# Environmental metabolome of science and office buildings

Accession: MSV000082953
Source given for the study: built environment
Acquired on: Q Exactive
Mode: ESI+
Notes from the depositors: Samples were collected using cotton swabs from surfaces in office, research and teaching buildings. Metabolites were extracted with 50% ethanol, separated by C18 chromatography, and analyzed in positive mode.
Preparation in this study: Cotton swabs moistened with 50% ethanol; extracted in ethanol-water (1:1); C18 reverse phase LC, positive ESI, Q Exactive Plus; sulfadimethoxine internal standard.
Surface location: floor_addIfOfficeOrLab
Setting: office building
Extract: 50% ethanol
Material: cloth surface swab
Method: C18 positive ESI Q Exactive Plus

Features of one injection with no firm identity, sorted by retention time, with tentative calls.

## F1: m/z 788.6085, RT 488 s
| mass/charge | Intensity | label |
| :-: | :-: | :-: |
| 57.0701 | 12 | C4H9+ |
| 59.0494 | 100 | C3H7O+ |
| 60.0527 | 2 |  |
| 89.0596 | 2 |  |
| 97.1013 | 2 |  |
| 100.0756 | 2 |  |
| 101.0960 | 3 |  |
| 115.1116 | 21 | C7H15O+ |
| 117.0908 | 10 | C6H13O2+ |
| 173.1534 | 31 | C10H21O2+ |
| 175.1327 | 2 |  |
| 184.0732 | 6 |  |
| 231.1953 | 4 | C13H27O3+ |
Assignment: Ion C40H86NO13+, likely [M+NH4]+ of C40H82O13; structure open. Likely class: Organooxygen compounds. (p = 0.88).
Candidates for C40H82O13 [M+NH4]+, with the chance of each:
  CCCCOCC(C)OCC(C)OCC(C)OCC(C)OCC(C)OCC(C)OCC(C)OCC(C)OCC(C)OCC(C)OCC(C)OCC(C)O: 0.40
  CCCCOC(C)COC(C)COC(C)COC(C)COC(C)COC(C)COC(C)COC(C)COC(C)COC(C)COC(C)COC(C)CO: 0.26
  none of these: 0.34

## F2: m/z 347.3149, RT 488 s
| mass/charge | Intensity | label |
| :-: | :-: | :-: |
| 57.0702 | 43 | C4H9+ |
| 69.0700 | 5 | C5H9+ |
| 69.9641 | 4 |  |
| 71.0856 | 38 | C5H11+ |
| 83.0854 | 4 | C6H11+ |
| 85.1011 | 24 | C6H13+ |
| 89.0596 | 100 |  |
| 95.0857 | 6 | C7H11+ |
| 97.1011 | 5 | C7H13+ |
| 107.0704 | 9 | C4H11O3+ |
| 130.0863 | 10 |  |
| 133.0858 | 19 |  |
| 151.0963 | 45 | C6H15O4+ |
| 174.1275 | 5 |  |
Assignment: Likely 2-[2-(2-tetradecoxyethoxy)ethoxy]ethanol, CCCCCCCCCCCCCCOCCOCCOCCO or a close isomer (C20H42O4, [M+H]+). Likely class: Organooxygen compounds. (p = 0.70).
Candidates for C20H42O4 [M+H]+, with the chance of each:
  2-[2-(2-tetradecoxyethoxy)ethoxy]ethanol, CCCCCCCCCCCCCCOCCOCCOCCO: 0.70
  none of these: 0.30

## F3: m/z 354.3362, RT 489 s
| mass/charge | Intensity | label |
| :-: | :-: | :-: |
| 57.0701 | 40 | C4H9+ |
| 67.0542 | 31 | C5H7+ |
| 69.0699 | 58 | C5H9+ |
| 71.0856 | 30 | C5H11+ |
| 81.0699 | 58 | C6H9+ |
| 83.0854 | 70 | C6H11+ |
| 95.0855 | 69 | C7H11+ |
| 97.1012 | 68 | C7H13+ |
| 109.1011 | 51 | C8H13+ |
| 111.1168 | 41 | C8H15+ |
| 121.1012 | 27 | C9H13+ |
| 308.9000 | 100 |  |
| 319.2988 | 42 | C22H39O+ |
| 331.9167 | 28 |  |
Assignment: Composition C22H44NO2+; not identified further. (p = 1.00)

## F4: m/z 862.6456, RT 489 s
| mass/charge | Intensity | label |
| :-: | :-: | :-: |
| 71.0855 | 100 | C5H11+ |
| 83.0855 | 9 | C6H11+ |
| 85.1011 | 82 | C6H13+ |
| 87.0439 | 16 | C4H7O2+ |
| 89.0596 | 85 | C4H9O2+ |
| 99.1168 | 15 | C7H15+ |
| 113.1323 | 9 | C8H17+ |
| 117.0909 | 20 | C6H13O2+ |
| 133.0859 | 63 | C6H13O3+ |
| 169.1947 | 8 | C12H25+ |
| 177.1121 | 25 | C8H17O4+ |
| 227.2366 | 16 | C15H31O+ |
| 285.2786 | 21 | C18H37O2+ |
| 503.3088 | 11 |  |
Assignment: Ion C43H92NO15+, likely [M+NH4]+ of C43H88O15; structure open. (p = 0.77).
Candidates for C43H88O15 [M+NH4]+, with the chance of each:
  CCCCCCCCCCCCOCC(C)OCC(C)OCC(C)OCCOCCOCCOCCOCCOCCOCCOCCOCCOCCOCCO (in silico): 0.15
  none of these: 0.85

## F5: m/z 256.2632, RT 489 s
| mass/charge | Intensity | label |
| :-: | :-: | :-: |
| 57.0702 | 7 | C4H9+ |
| 60.0446 | 11 | C2H6NO+ |
| 69.0699 | 5 | C5H9+ |
| 71.0854 | 5 | C5H11+ |
| 81.0698 | 6 | C6H9+ |
| 83.0855 | 6 | C6H11+ |
| 89.0596 | 7 |  |
| 95.0854 | 11 | C7H11+ |
| 97.1012 | 6 | C7H13+ |
| 109.1009 | 6 | C8H13+ |
| 121.1010 | 5 | C9H13+ |
| 133.0857 | 5 |  |
| 239.1483 | 4 |  |
| 256.2632 | 100 | precursor |
Assignment: Ion C16H34NO+, likely [M+H]+ of C16H33NO; structure open. (p = 0.80)

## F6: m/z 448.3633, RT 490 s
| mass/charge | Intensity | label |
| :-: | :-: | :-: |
| 57.0702 | 39 | C4H9+ |
| 69.0700 | 30 | C5H9+ |
| 71.0855 | 46 | C5H11+ |
| 81.0699 | 51 | C6H9+ |
| 85.1011 | 29 | C6H13+ |
| 89.0596 | 100 |  |
| 95.0853 | 48 | C7H11+ |
| 107.0854 | 31 | C8H11+ |
| 109.1012 | 32 | C8H13+ |
| 121.1013 | 28 | C9H13+ |
| 133.0860 | 38 |  |
| 171.1379 | 54 | C10H19O2+ |
| 262.9949 | 33 |  |
| 321.2397 | 81 |  |
Assignment: Best ion formula, uncertain: C24H50NO6+. This ion alone may not settle the call. (p = 0.70)

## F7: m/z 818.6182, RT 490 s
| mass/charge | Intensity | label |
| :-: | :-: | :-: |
| 57.0701 | 98 | C4H9+ |
| 59.0494 | 38 | C3H7O+ |
| 71.0856 | 100 | C5H11+ |
| 85.1011 | 65 | C6H13+ |
| 87.0440 | 13 | C4H7O2+ |
| 89.0596 | 67 | C4H9O2+ |
| 99.1168 | 12 | C7H15+ |
| 117.0910 | 13 | C6H13O2+ |
| 133.0858 | 50 | C6H13O3+ |
| 169.1950 | 8 | C12H25+ |
| 177.1120 | 19 | C8H17O4+ |
| 227.2369 | 14 | C15H31O+ |
| 285.2788 | 19 | C18H37O2+ |
| 459.2802 | 9 | C20H43O11+ |
Assignment: Ion C41H88NO14+, likely [M+NH4]+ of C41H84O14; structure open. Likely class: Organooxygen compounds. (p = 0.84).
Candidates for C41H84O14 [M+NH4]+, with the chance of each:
  CCCCCCCCCCCCOCC(C)OCC(C)OCC(C)OCCOCCOCCOCCOCCOCCOCCOCCOCCOCCO (in silico): 0.18
  CCCCCCCCCCCCCCCOCCOCCOCCOCCOCCOCCOCCOCCOCCOCCOCCOCCOCCO: 0.05
  none of these: 0.77

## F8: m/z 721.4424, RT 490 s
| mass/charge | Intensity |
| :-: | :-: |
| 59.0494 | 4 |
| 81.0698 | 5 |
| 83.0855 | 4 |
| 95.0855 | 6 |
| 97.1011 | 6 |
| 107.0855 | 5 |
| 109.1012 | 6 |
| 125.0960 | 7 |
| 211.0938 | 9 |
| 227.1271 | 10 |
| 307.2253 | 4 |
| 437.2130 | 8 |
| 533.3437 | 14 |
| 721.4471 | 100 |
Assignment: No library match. Formula: undetermined. Fragments with one fitting formula: 125.0960 C8H13O+, 109.1012 C8H13+, 107.0855 C8H11+, 97.1011 C7H13+, 95.0855 C7H11+, 83.0855 C6H11+, 81.0698 C6H9+, 59.0494 C3H7O+.

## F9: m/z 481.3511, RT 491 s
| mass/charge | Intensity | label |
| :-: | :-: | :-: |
| 55.0545 | 37 | C4H7+ |
| 57.0701 | 31 | C4H9+ |
| 67.0543 | 39 | C5H7+ |
| 81.0699 | 56 | C6H9+ |
| 83.0855 | 62 | C6H11+ |
| 95.0856 | 54 | C7H11+ |
| 97.1011 | 88 | C7H13+ |
| 107.0854 | 37 | C8H11+ |
| 109.1012 | 30 | C8H13+ |
| 121.1011 | 41 | C9H13+ |
| 125.0960 | 91 | C8H13O+ |
| 135.1169 | 31 | C10H15+ |
| 189.1120 | 56 | C9H17O4+ |
| 481.3517 | 100 | precursor |
Assignment: Best ion formula, uncertain: C28H49O6+. (p = 0.81)

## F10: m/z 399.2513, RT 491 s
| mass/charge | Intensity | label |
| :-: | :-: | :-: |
| 55.0545 | 37 | C4H7+ |
| 57.0701 | 72 | C4H9+ |
| 67.0543 | 24 | C5H7+ |
| 81.0699 | 24 | C6H9+ |
| 83.0854 | 49 | C6H11+ |
| 95.0854 | 23 | C7H11+ |
| 97.1011 | 26 | C7H13+ |
| 101.0961 | 44 | C6H13O+ |
| 109.1011 | 47 | C8H13+ |
| 125.0960 | 24 | C8H13O+ |
| 189.1117 | 17 | C9H17O4+ |
| 199.0728 | 100 | C6H16O5P+ |
| 299.1610 | 62 | C12H28O6P+ |
| 311.2938 | 28 |  |
Assignment: Tentatively Tri(butoxyethyl)phosphate, CCCCOCCOP(=O)(OCCOCCCC)OCCOCCCC (C18H39O7P, [M+H]+). (p = 0.67).
Candidates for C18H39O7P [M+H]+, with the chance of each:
  Tri(butoxyethyl)phosphate, CCCCOCCOP(=O)(OCCOCCCC)OCCOCCCC: 0.67
  tris[2-(2-methylpropoxy)ethyl] phosphate, CC(C)COCCOP(=O)(OCCOCC(C)C)OCCOCC(C)C: 0.03
  tris(2-butan-2-yloxyethyl) phosphate, CCC(C)OCCOP(=O)(OCCOC(C)CC)OCCOC(C)CC: 0.03
  none of these: 0.27

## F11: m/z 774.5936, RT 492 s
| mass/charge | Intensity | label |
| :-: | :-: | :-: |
| 57.0701 | 100 | C4H9+ |
| 59.0494 | 43 | C3H7O+ |
| 71.0855 | 91 | C5H11+ |
| 85.1011 | 66 | C6H13+ |
| 87.0441 | 13 | C4H7O2+ |
| 89.0596 | 60 | C4H9O2+ |
| 99.1169 | 12 | C7H15+ |
| 113.1325 | 8 | C8H17+ |
| 117.0909 | 15 | C6H13O2+ |
| 133.0858 | 47 | C6H13O3+ |
| 177.1120 | 16 | C8H17O4+ |
| 227.2366 | 14 | C15H31O+ |
| 285.2783 | 19 | C18H37O2+ |
| 415.2525 | 10 | C18H39O10+ |
Assignment: Ion C39H84NO13+, likely [M+NH4]+ of C39H80O13; structure open. (p = 0.78).
Candidates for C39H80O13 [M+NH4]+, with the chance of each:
  CCCCCCCCCCCCCCCOCCOCCOCCOCCOCCOCCOCCOCCOCCOCCOCCOCCO: 0.08
  CCCCCCCCCCCCCOCC(C)OCC(C)OCCOCCOCCOCCOCCOCCOCCOCCOCCOCCO (in silico): 0.03
  CCCCCCCCCCCCOCC(C)OCC(C)OCC(C)OCCOCCOCCOCCOCCOCCOCCOCCOCCO (in silico): 0.03
  none of these: 0.86

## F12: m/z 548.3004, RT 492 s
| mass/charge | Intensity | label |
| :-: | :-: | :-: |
| 57.0699 | 6 | C4H9+ |
| 59.0491 | 6 | C3H7O+ |
| 70.0040 | 6 |  |
| 71.0853 | 5 | C5H11+ |
| 81.0699 | 8 | C6H9+ |
| 89.0594 | 13 |  |
| 93.0693 | 5 | C7H9+ |
| 95.0856 | 8 | C7H11+ |
| 109.1005 | 7 | C8H13+ |
| 119.0855 | 100 | C9H11+ |
| 133.0646 | 10 | C9H9O+ |
| 133.0858 | 8 |  |
| 263.1258 | 5 |  |
| 507.3373 | 5 |  |
Assignment: Best ion formula, uncertain: C33H42NO6+. (p = 0.64)

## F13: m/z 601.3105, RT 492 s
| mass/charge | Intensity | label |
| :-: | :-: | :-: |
| 177.0286 | 4 | C4H11NaO4P+ |
| 179.0677 | 16 | C8H12NaO3+ |
| 213.0285 | 5 | C7H11NaO4P+ |
| 259.0339 | 21 | C8H13NaO6P+ |
| 315.0963 | 37 | C12H21NaO6P+ |
| 316.0999 | 2 |  |
| 443.1797 | 5 | C19H33NaO8P+ |
| 471.1749 | 6 | C20H33NaO9P+ |
| 499.2426 | 16 | C23H41NaO8P+ |
| 501.2577 | 2 | C23H43NaO8P+ |
| 527.2377 | 14 | C24H41NaO9P+ |
| 528.2407 | 2 |  |
| 545.2484 | 8 | C24H43NaO10P+ |
| 601.3105 | 100 | precursor |
Assignment: Ion C28H51NaO10P+, likely [M+Na]+ of C28H51O10P; structure open. (p = 0.84)

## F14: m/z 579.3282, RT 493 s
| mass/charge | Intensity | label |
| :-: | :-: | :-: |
| 152.9946 | 11 | C3H6O5P+ |
| 162.9789 | 15 | C4H4O5P+ |
| 180.9895 | 80 | C4H6O6P+ |
| 216.9894 | 9 | C7H6O6P+ |
| 219.0051 | 15 | C7H8O6P+ |
| 222.0161 | 8 |  |
| 235.0000 | 52 | C7H8O7P+ |
| 237.0520 | 16 | C8H14O6P+ |
| 244.9843 | 22 | C8H6O7P+ |
| 262.9948 | 100 | C8H8O8P+ |
| 319.0573 | 22 |  |
| 375.1199 | 11 |  |
| 393.1305 | 8 | C16H26O9P+ |
| 449.1932 | 16 | C20H34O9P+ |
Assignment: Best ion formula, uncertain: C28H52O10P+. (p = 0.67)

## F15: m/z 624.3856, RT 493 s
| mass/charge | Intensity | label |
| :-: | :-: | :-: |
| 162.9789 | 10 | C4H4O5P+ |
| 180.9895 | 69 | C4H6O6P+ |
| 219.0051 | 13 | C7H8O6P+ |
| 235.0000 | 37 | C7H8O7P+ |
| 237.0521 | 15 | C8H14O6P+ |
| 244.9843 | 19 | C8H6O7P+ |
| 262.9948 | 100 | C8H8O8P+ |
| 293.1144 | 10 | C12H22O6P+ |
| 319.0574 | 21 | C12H16O8P+ |
| 375.1200 | 14 |  |
| 393.1302 | 10 |  |
| 449.1931 | 36 |  |
| 505.2559 | 13 |  |
| 579.3286 | 10 | C28H52O10P+ |
Assignment: Best ion formula, uncertain: C30H59NO10P+. (p = 0.67)

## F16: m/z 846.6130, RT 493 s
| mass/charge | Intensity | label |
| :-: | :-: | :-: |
| 71.0855 | 5 | C5H11+ |
| 81.0699 | 4 |  |
| 83.0854 | 3 |  |
| 85.1011 | 4 |  |
| 87.0439 | 5 | C4H7O2+ |
| 89.0596 | 27 | C4H9O2+ |
| 95.0855 | 4 |  |
| 97.1010 | 2 |  |
| 107.0853 | 3 |  |
| 109.1012 | 2 |  |
| 133.0858 | 16 | C6H13O3+ |
| 177.1119 | 6 | C8H17O4+ |
| 283.2628 | 100 | C18H35O2+ |
| 284.2661 | 9 |  |
Assignment: Likely CCCCCCCCCCCCCCCC(=O)OCCOCCOCCOCCOCCOCCOCCOCCOCCOCCOCCOCCOCCO or a close isomer (C42H84O15, [M+NH4]+). Likely class: Fatty Acyls. (p = 0.73).
Candidates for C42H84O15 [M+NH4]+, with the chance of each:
  CCCCCCCCCCCCCCCC(=O)OCCOCCOCCOCCOCCOCCOCCOCCOCCOCCOCCOCCOCCO: 0.73
  none of these: 0.27

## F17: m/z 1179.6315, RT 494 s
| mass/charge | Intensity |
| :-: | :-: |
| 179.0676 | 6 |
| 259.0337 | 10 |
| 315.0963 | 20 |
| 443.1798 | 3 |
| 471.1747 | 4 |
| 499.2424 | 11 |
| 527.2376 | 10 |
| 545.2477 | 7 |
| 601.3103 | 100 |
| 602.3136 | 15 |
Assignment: Composition C56H102NaO20P2+; not identified further. This ion alone may not settle the call. Some main peaks are unassigned, so the spectrum may be mixed.

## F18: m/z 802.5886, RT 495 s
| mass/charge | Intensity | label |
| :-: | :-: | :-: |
| 57.0702 | 4 |  |
| 71.0855 | 5 | C5H11+ |
| 85.1012 | 3 |  |
| 87.0440 | 4 |  |
| 89.0596 | 28 | C4H9O2+ |
| 95.0855 | 2 |  |
| 109.1011 | 2 |  |
| 130.0861 | 2 |  |
| 133.0858 | 17 | C6H13O3+ |
| 177.1120 | 5 | C8H17O4+ |
| 283.2628 | 100 | C18H35O2+ |
| 284.2664 | 10 |  |
Assignment: Likely CCCCCCCCCCCCCCCC(=O)OCCOCCOCCOCCOCCOCCOCCOCCOCCOCCOCCOCCO or a close isomer (C40H80O14, [M+NH4]+). Likely class: Fatty Acyls. (p = 0.71).
Candidates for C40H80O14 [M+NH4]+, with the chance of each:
  CCCCCCCCCCCCCCCC(=O)OCCOCCOCCOCCOCCOCCOCCOCCOCCOCCOCCOCCO: 0.71
  none of these: 0.29

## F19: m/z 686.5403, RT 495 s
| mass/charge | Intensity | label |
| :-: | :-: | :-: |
| 57.0701 | 98 | C4H9+ |
| 59.0494 | 38 | C3H7O+ |
| 71.0855 | 100 | C5H11+ |
| 85.1011 | 69 | C6H13+ |
| 89.0596 | 62 | C4H9O2+ |
| 99.1168 | 11 | C7H15+ |
| 117.0908 | 16 | C6H13O2+ |
| 125.0960 | 11 | C8H13O+ |
| 133.0858 | 49 | C6H13O3+ |
| 177.1121 | 18 | C8H17O4+ |
| 227.1277 | 11 | C12H19O4+ |
| 227.2368 | 17 | C15H31O+ |
| 285.2787 | 21 | C18H37O2+ |
| 327.2014 | 13 | C14H31O8+ |
Assignment: Ion C35H76NO11+, likely [M+NH4]+ of C35H72O11; structure open. Likely class: Organooxygen compounds. (p = 0.84).
Candidates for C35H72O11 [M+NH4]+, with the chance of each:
  CCCCCCCCCCOCC(C)OCC(C)OCC(C)OCC(C)OCC(C)OCCOCCOCCOCCOCCO (in silico): 0.20
  none of these: 0.80

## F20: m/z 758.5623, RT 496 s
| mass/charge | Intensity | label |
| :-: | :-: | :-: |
| 57.0701 | 4 |  |
| 59.0494 | 3 |  |
| 71.0855 | 4 | C5H11+ |
| 85.1011 | 3 |  |
| 87.0440 | 4 |  |
| 89.0596 | 25 | C4H9O2+ |
| 133.0858 | 14 | C6H13O3+ |
| 177.1120 | 5 | C8H17O4+ |
| 283.2628 | 100 | C18H35O2+ |
| 284.2662 | 12 |  |
Assignment: [M+NH4]+ of C38H76O13; a weak lead is CCCCCCCCCCCCCCCC(=O)OCCOCCOCCOCCOCCOCCOCCOCCOCCOCCOCCO or something close to it. (p = 0.68).
Candidates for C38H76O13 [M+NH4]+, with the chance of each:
  CCCCCCCCCCCCCCCC(=O)OCCOCCOCCOCCOCCOCCOCCOCCOCCOCCOCCO: 0.68
  none of these: 0.32

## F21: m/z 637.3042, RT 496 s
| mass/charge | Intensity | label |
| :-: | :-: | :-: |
| 57.0701 | 22 | C4H9+ |
| 83.0491 | 12 | C5H7O+ |
| 95.0855 | 3 |  |
| 147.1167 | 16 | C11H15+ |
| 239.0466 | 7 | C11H12O4P+ |
| 337.0232 | 50 | C11H15O8P2+ |
| 338.0262 | 4 |  |
| 393.0858 | 30 | C15H23O8P2+ |
| 469.1170 | 14 | C21H27O8P2+ |
| 525.1796 | 47 | C25H35O8P2+ |
| 526.1834 | 6 |  |
| 581.2420 | 100 | C29H43O8P2+ |
| 582.2454 | 16 |  |
| 637.3033 | 40 | precursor |
Assignment: Best ion formula, uncertain: C33H51O8P2+. (p = 0.58).
Candidates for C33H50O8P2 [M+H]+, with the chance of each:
  CC(C)(C)c1ccc(OP2(=O)OCC3(CO2)COP(=O)(Oc2ccc(C(C)(C)C)cc2C(C)(C)C)OC3)c(C(C)(C)C)c1: 0.47
  none of these: 0.53

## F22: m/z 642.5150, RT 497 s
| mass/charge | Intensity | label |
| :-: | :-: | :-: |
| 57.0701 | 100 | C4H9+ |
| 59.0494 | 44 | C3H7O+ |
| 71.0855 | 100 | C5H11+ |
| 85.1011 | 77 | C6H13+ |
| 89.0596 | 69 | C4H9O2+ |
| 95.0854 | 10 | C7H11+ |
| 99.1168 | 13 | C7H15+ |
| 117.0908 | 20 | C6H13O2+ |
| 133.0858 | 51 | C6H13O3+ |
| 169.1952 | 10 | C12H25+ |
| 177.1120 | 17 | C8H17O4+ |
| 227.2369 | 22 | C15H31O+ |
| 283.1751 | 15 | C12H27O7+ |
| 285.2783 | 25 | C18H37O2+ |
Assignment: Ion C33H72NO10+, likely [M+NH4]+ of C33H68O10; structure open. Likely class: Organooxygen compounds. (p = 0.94).
Candidates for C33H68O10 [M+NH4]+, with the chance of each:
  CCCCCCCCCCCCOCC(C)OCC(C)OCC(C)OCCOCCOCCOCCOCCOCCO: 0.15
  CCCCCCCCCCCCCOCC(C)OCC(C)OCCOCCOCCOCCOCCOCCOCCO: 0.06
  none of these: 0.79

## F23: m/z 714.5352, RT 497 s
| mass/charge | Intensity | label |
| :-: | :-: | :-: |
| 57.0701 | 4 |  |
| 71.0855 | 4 |  |
| 85.1011 | 3 |  |
| 87.0440 | 2 |  |
| 89.0596 | 23 | C4H9O2+ |
| 95.0854 | 2 |  |
| 97.1010 | 2 |  |
| 133.0858 | 13 | C6H13O3+ |
| 177.1119 | 4 | C8H17O4+ |
| 227.1271 | 3 |  |
| 283.2627 | 100 | C18H35O2+ |
| 284.2661 | 12 |  |
Assignment: [M+NH4]+ of C36H72O12; a weak lead is CCCCCCCCCCCCCCCC(=O)OCCOCCOCCOCCOCCOCCOCCOCCOCCOCCO or something close to it. Likely class: Fatty Acyls. (p = 0.62).
Candidates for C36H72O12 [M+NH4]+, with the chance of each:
  CCCCCCCCCCCCCCCC(=O)OCCOCCOCCOCCOCCOCCOCCOCCOCCOCCO: 0.62
  none of these: 0.38

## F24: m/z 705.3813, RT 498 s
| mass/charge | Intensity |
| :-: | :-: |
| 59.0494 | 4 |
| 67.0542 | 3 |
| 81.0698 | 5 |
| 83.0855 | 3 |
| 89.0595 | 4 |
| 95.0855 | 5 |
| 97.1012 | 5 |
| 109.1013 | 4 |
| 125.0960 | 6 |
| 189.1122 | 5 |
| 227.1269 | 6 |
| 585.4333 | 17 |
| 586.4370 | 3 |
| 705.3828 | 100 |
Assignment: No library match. Formula: undetermined. Fragments with one fitting formula: 125.0960 C8H13O+, 109.1013 C8H13+, 97.1012 C7H13+, 95.0855 C7H11+, 89.0595 C4H9O2+, 83.0855 C6H11+, 81.0698 C6H9+, 67.0542 C5H7+, 59.0494 C3H7O+. Possible markers: 89.0595 (polyethylene glycol unit).

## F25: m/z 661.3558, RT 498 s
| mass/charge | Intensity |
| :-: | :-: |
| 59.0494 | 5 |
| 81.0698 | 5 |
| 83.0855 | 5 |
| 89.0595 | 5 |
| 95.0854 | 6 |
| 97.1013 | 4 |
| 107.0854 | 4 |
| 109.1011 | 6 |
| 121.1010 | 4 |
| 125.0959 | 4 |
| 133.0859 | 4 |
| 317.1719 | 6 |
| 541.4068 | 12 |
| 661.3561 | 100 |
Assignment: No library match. Formula: undetermined. Fragments with one fitting formula: 133.0859 C6H13O3+, 125.0959 C8H13O+, 121.1010 C9H13+, 109.1011 C8H13+, 107.0854 C8H11+, 97.1013 C7H13+, 95.0854 C7H11+, 89.0595 C4H9O2+, 83.0855 C6H11+, 81.0698 C6H9+, 59.0494 C3H7O+. Possible markers: 133.0859 (polyethylene glycol unit), 89.0595 (polyethylene glycol unit).

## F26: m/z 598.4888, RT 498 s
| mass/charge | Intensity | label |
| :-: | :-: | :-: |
| 57.0701 | 100 | C4H9+ |
| 59.0494 | 54 | C3H7O+ |
| 71.0855 | 97 | C5H11+ |
| 85.1011 | 71 | C6H13+ |
| 89.0596 | 63 |  |
| 95.0855 | 9 | C7H11+ |
| 99.1169 | 14 | C7H15+ |
| 109.1010 | 9 | C8H13+ |
| 117.0910 | 19 | C6H13O2+ |
| 133.0858 | 53 |  |
| 177.1117 | 13 |  |
| 227.2365 | 17 | C15H31O+ |
| 239.1485 | 13 | C10H23O6+ |
| 285.2787 | 23 | C18H37O2+ |
Assignment: [M+NH4]+ of C31H64O9; a weak lead is CCCCCCCCCCCCCCCOCCOCCOCCOCCOCCOCCOCCOCCO or something close to it. Likely class: Organooxygen compounds. (p = 0.52).
Candidates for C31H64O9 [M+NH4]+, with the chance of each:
  CCCCCCCCCCCCOCC(C)OCC(C)OCC(C)OCCOCCOCCOCCOCCO: 0.20
  CCCCCCCCCCCCCCCOCCOCCOCCOCCOCCOCCOCCOCCO: 0.12
  CCCCCCCCCCCCCOCC(C)OCC(C)OCCOCCOCCOCCOCCOCCO: 0.06
  none of these: 0.62

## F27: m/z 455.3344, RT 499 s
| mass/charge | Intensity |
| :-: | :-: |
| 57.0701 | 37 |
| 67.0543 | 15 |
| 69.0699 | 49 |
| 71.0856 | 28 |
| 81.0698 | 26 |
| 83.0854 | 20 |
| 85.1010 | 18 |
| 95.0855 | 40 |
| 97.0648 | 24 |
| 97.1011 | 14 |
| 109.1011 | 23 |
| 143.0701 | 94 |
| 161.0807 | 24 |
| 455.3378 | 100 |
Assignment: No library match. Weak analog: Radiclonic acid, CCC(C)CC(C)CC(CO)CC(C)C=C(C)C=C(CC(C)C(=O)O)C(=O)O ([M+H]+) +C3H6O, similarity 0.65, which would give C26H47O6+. Candidate ion formulas, none certain: C24H48NaO6+ 0.09. Fragments with one fitting formula: 161.0807 C7H13O4+, 143.0701 C7H11O3+, 109.1011 C8H13+, 97.1011 C7H13+, 97.0648 C6H9O+, 95.0855 C7H11+, 85.1010 C6H13+, 83.0854 C6H11+, 81.0698 C6H9+, 71.0856 C5H11+, 69.0699 C5H9+, 67.0543 C5H7+, 57.0701 C4H9+.

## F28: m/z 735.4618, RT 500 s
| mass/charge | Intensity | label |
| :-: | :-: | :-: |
| 59.0494 | 33 | C3H7O+ |
| 81.0699 | 27 | C6H9+ |
| 95.0853 | 22 | C7H11+ |
| 97.1011 | 31 | C7H13+ |
| 107.0852 | 22 | C8H11+ |
| 109.1012 | 22 | C8H13+ |
| 125.0960 | 35 | C8H13O+ |
| 189.1119 | 26 | C9H17O4+ |
| 211.0941 | 73 | C9H16NaO4+ |
| 227.1272 | 56 | C12H19O4+ |
| 321.2395 | 53 | C18H34NaO3+ |
| 437.2137 | 53 | C21H34NaO8+ |
| 547.3605 | 100 |  |
| 548.3655 | 22 |  |
Assignment: Best ion formula, uncertain: C39H68NaO11+.

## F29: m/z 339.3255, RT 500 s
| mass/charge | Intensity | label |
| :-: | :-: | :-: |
| 57.0701 | 100 | C4H9+ |
| 69.0699 | 83 | C5H9+ |
| 71.0856 | 84 | C5H11+ |
| 81.0698 | 56 | C6H9+ |
| 83.0854 | 99 | C6H11+ |
| 85.1011 | 51 | C6H13+ |
| 95.0854 | 65 | C7H11+ |
| 97.1011 | 83 | C7H13+ |
| 109.1011 | 49 | C8H13+ |
| 111.1168 | 44 | C8H15+ |
| 121.1011 | 43 | C9H13+ |
| 135.1167 | 51 | C10H15+ |
| 303.3042 | 41 | C22H39+ |
| 321.3142 | 47 | C22H41O+ |
Assignment: [M+H-H2O]+ of C22H44O3; a weak lead is 8-hydroxydocosanoic acid, CCCCCCCCCCCCCCC(O)CCCCCCC(=O)O or something close to it. Likely class: Fatty Acyls. (p = 0.51)
